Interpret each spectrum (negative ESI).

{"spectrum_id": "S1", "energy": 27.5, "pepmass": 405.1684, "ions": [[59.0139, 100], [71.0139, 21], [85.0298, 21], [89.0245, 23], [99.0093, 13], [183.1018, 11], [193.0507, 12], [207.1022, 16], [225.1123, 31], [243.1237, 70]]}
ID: Small ions: 99.0093 C4H3O3-, 89.0245 C3H5O3-, 85.0298 C4H5O2-, 71.0139 C3H3O2-, 59.0139 C2H3O2-. Possible markers: 89.0245 (lactate). No confident formula. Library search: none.

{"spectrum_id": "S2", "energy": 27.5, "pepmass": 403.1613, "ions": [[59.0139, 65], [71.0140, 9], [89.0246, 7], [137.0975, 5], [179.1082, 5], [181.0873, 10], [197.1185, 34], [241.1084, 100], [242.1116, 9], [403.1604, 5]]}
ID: Tentatively CC(=CC=CCC(C)C(O)CC(=O)O)C(=O)OC1OC(CO)C(O)C(O)C1O or a related isomer (C18H28O10, [M-H]-). (p = 0.51).
Peak formulas, by exact mass: 403.1604 C18H27O10- (precursor) | 241.1084 C12H17O5- | 197.1185 C11H17O3- | 181.0873 C10H13O3- | 179.1082 C11H15O2- | 137.0975 C9H13O- | 89.0246 C3H5O3- | 71.0140 C3H3O2- | 59.0139 C2H3O2-

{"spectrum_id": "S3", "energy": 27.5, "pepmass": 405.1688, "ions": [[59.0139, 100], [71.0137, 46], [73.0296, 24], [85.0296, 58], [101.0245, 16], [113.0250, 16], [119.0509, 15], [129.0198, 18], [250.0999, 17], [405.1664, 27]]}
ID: Tentative formulas, best first: C18H30O8P-, score 0.62. Top candidate: [M-H]- of C18H31O8P. If C18H30O8P-: main product ions: 129.0198 C5H5O4-, 119.0509 C8H7O-, 113.0250 C5H5O3-, 101.0245 C4H5O3-, 85.0296 C4H5O2-, 73.0296 C3H5O2-, 71.0137 C3H3O2-, 59.0139 C2H3O2-. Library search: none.

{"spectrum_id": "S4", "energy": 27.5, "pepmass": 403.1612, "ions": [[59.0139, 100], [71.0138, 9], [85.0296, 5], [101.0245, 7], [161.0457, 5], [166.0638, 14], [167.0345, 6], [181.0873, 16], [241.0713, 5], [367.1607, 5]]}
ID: Tentatively Dihydroconiferin, COc1cc(CCCO)ccc1OC1OC(CO)C(O)C(O)C1O or a related isomer (C16H24O8, [M+CH3COO]-). (p = 0.59).
Peak formulas, by exact mass: 241.0713 C11H13O6- | 181.0873 C10H13O3- | 167.0345 C8H7O4- | 166.0638 C9H10O3-• | 161.0457 C6H9O5- | 101.0245 C4H5O3- | 85.0296 C4H5O2- | 71.0138 C3H3O2- | 59.0139 C2H3O2-
Possible structures for C16H24O8 [M+CH3COO]- (probability): Dihydroconiferin, COc1cc(CCCO)ccc1OC1OC(CO)C(O)C(O)C1O, p=35% | COc1ccc(C(O)C(C)OC2OC(CO)C(O)C(O)C2O)cc1, p=3% | not listed, p=62%

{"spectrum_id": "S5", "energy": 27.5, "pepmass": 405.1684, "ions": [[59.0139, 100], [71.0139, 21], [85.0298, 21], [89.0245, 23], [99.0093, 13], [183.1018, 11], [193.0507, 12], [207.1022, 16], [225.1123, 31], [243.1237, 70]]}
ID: Small ions: 99.0093 C4H3O3-, 89.0245 C3H5O3-, 85.0298 C4H5O2-, 71.0139 C3H3O2-, 59.0139 C2H3O2-. Possible markers: 89.0245 (lactate). No confident formula. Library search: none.

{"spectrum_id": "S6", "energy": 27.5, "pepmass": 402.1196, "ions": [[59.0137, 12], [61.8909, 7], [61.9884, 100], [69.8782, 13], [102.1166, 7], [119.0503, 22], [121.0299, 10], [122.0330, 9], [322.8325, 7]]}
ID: Tentative formulas, best first: C20H20NO8-, score 0.87. If C20H20NO8-: peaks explained: 121.0299 C7H5O2-, 119.0503 C8H7O-, 59.0137 C2H3O2-. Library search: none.

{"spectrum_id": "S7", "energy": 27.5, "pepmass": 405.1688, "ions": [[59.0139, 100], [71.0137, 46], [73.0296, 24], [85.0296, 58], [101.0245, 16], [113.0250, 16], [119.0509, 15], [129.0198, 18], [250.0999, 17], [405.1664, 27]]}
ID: Tentative formulas, best first: C18H30O8P-, score 0.62. Top candidate: [M-H]- of C18H31O8P. If C18H30O8P-: peaks explained: 129.0198 C5H5O4-, 119.0509 C8H7O-, 113.0250 C5H5O3-, 101.0245 C4H5O3-, 85.0296 C4H5O2-, 73.0296 C3H5O2-, 71.0137 C3H3O2-, 59.0139 C2H3O2-. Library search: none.

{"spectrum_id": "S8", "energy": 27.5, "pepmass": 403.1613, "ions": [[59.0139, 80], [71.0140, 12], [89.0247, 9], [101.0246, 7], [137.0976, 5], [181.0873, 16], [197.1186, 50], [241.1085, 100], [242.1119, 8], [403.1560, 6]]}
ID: Tentatively CC(=CC=CCC(C)C(O)CC(=O)O)C(=O)OC1OC(CO)C(O)C(O)C1O or a related isomer (C18H28O10, [M-H]-). (p = 0.51).
Peak formulas, by exact mass: 241.1085 C12H17O5- | 197.1186 C11H17O3- | 181.0873 C10H13O3- | 137.0976 C9H13O- | 101.0246 C4H5O3- | 89.0247 C3H5O3- | 71.0140 C3H3O2- | 59.0139 C2H3O2-

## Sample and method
Study organism: Rhynchosia volubilis
Mass spectrometer: Q Exactive
Study: Reference metabolome of Rhynchosia volubilis, several tissues, redundant spectra removed
